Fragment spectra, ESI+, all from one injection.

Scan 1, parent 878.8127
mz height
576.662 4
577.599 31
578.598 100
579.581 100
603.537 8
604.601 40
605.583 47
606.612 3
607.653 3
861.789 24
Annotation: Best ion formula, uncertain: C55H106NO6+. The selected precursor is its M+2 isotope peak. RT = 28.2 min

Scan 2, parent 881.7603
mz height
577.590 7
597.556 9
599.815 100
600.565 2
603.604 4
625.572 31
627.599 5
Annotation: Composition C55H102NaO6+; not identified further. This scan alone may not settle the call. Some main peaks are unassigned, so the spectrum may be mixed. RT = 28.4 min

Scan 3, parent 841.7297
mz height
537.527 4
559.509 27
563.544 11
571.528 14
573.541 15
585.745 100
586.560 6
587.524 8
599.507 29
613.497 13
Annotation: Composition C52H98NaO6+; not identified further. This scan alone may not settle the call. RT = 28.0 min

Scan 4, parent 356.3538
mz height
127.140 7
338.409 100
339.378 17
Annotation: Composition C22H46NO2+; not identified further. Some main peaks are unassigned, so the spectrum may be mixed. RT = 28.5 min

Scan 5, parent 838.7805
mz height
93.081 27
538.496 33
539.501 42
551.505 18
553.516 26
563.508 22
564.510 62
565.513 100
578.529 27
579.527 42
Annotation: Best ion formula, uncertain: C52H102NO6+. The selected precursor is its M+2 isotope peak. RT = 28.1 min

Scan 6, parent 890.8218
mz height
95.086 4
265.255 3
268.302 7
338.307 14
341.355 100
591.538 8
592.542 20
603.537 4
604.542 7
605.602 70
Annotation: Composition C56H108NO6+; not identified further. Some main peaks are unassigned, so the spectrum may be mixed. RT = 28.4 min

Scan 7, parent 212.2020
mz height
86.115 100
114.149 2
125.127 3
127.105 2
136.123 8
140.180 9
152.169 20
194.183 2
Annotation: Best ion formula, uncertain: C13H26NO+. Some main peaks are unassigned, so the spectrum may be mixed. RT = 28.5 min

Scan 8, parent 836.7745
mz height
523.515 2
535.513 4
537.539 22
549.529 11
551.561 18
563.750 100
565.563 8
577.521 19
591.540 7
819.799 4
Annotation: Best ion formula, uncertain: C52H102NO6+. This scan alone may not settle the call. RT = 28.1 min

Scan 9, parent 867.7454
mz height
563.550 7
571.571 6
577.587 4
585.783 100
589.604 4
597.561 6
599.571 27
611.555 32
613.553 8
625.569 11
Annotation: Composition C54H100NaO6+; not identified further. This scan alone may not settle the call. RT = 28.0 min

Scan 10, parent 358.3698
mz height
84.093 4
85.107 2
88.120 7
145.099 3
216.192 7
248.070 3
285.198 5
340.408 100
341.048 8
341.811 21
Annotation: Best ion formula, uncertain: C22H48NO2+. Some main peaks are unassigned, so the spectrum may be mixed. RT = 28.0 min

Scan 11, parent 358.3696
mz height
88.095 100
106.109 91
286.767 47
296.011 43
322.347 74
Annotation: Composition C22H48NO2+; not identified further. RT = 28.4 min

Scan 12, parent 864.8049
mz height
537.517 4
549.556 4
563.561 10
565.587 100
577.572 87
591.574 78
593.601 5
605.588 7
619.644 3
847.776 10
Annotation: Best ion formula, uncertain: C54H106NO6+. RT = 28.4 min

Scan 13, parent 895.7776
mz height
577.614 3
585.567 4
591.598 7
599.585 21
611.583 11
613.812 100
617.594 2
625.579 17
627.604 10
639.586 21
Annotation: Composition C56H104NaO6+; not identified further. This scan alone may not settle the call. RT = 28.5 min

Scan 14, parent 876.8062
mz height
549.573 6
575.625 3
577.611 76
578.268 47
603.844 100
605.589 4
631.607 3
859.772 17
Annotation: Best ion formula, uncertain: C55H106NO6+. Some main peaks are unassigned, so the spectrum may be mixed. RT = 28.2 min

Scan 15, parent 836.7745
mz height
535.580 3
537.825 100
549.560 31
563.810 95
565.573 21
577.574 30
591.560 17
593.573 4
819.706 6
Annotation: Best ion formula, uncertain: C52H102NO6+. Some main peaks are unassigned, so the spectrum may be mixed. RT = 28.0 min

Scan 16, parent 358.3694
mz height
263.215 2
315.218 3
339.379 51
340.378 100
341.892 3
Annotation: Best ion formula, uncertain: C22H48NO2+. RT = 28.3 min

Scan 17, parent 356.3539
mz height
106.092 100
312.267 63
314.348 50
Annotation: Composition C22H46NO2+; not identified further. RT = 28.3 min

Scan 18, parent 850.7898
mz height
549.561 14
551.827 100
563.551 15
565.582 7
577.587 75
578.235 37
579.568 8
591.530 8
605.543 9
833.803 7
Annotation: Best ion formula, uncertain: C53H104NO6+. Some main peaks are unassigned, so the spectrum may be mixed. RT = 28.2 min

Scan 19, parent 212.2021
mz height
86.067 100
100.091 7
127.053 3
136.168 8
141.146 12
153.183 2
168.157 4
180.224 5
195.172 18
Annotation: Best ion formula, uncertain: C13H26NO+. Some main peaks are unassigned, so the spectrum may be mixed. RT = 28.0 min

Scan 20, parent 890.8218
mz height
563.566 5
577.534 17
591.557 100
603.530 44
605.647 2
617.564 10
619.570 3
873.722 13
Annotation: Best ion formula, uncertain: C56H108NO6+. RT = 28.4 min

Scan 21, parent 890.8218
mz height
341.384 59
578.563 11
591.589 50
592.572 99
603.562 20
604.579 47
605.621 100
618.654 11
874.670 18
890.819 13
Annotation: Best ion formula, uncertain: C56H108NO6+. RT = 28.4 min

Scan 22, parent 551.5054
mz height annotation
95.086 62 C7H11+
97.102 21 C7H13+
109.102 41 C8H13+
111.117 8 C8H15+
123.118 23 C9H15+
137.133 11 C10H17+
151.149 4 C11H19+
221.228 5 C16H29+
239.238 31 C16H31O+
551.505 100 C35H67O4+ precursor
Annotation: Composition C35H67O4+; not identified further. Likely class: Glycerolipids. (p = 1.00). RT = 28.3 min

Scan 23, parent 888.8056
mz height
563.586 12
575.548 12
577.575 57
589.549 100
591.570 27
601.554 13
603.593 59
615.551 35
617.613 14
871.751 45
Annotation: Best ion formula, uncertain: C56H106NO6+. RT = 28.2 min

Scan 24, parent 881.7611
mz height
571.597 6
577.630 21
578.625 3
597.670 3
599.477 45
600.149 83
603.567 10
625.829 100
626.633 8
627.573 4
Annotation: Composition C55H102NaO6+; not identified further. This scan alone may not settle the call. Some main peaks are unassigned, so the spectrum may be mixed. RT = 28.2 min

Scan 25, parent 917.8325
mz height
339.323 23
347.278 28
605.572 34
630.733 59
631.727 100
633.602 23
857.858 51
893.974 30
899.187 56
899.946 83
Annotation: Best ion formula, uncertain: C57H109N2O6+. This ion alone may not settle the call. RT = 28.2 min

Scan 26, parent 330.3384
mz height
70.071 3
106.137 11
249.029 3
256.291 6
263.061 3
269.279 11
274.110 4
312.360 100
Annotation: Best ion formula, uncertain: C20H44NO2+. Some main peaks are unassigned, so the spectrum may be mixed. RT = 28.2 min

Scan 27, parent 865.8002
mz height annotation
95.086 6 C7H11+
268.300 7
312.291 12 C19H38NO2+
341.354 100 C21H45N2O+
565.520 7
566.526 12
577.518 7 C32H69N2O6+
578.520 11
579.586 75 C37H75N2O2+
592.539 13
Annotation: Best ion formula, uncertain: C53H105N2O6+. This scan alone may not settle the call. (p = 0.77). RT = 28.3 min

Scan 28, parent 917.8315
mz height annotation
330.322 29
341.354 100 C21H45N2O+
343.818 35
417.398 31 C25H53O4+
631.617 86 C41H79N2O2+
661.569 59 C41H75NO5+•
674.670 32
700.619 32
749.133 30
855.266 28
Annotation: Best ion formula, uncertain: C57H109N2O6+. This ion alone may not settle the call. (p = 0.57). RT = 28.4 min

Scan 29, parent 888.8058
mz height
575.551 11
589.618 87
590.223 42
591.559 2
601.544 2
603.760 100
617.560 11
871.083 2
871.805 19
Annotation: Best ion formula, uncertain: C56H106NO6+. RT = 28.0 min

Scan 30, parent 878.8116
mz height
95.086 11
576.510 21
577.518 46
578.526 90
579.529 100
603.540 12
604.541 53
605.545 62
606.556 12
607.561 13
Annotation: Best ion formula, uncertain: C55H106NO6+. The selected precursor is its M+2 isotope peak. RT = 28.4 min

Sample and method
Sample origin: Homo sapiens
Instrument: LTQ Orbitrap Velos
Run details: strain: HEK293T; material: cells; time: 48 h; treatment: viral protein NSP10 plasmid
Title: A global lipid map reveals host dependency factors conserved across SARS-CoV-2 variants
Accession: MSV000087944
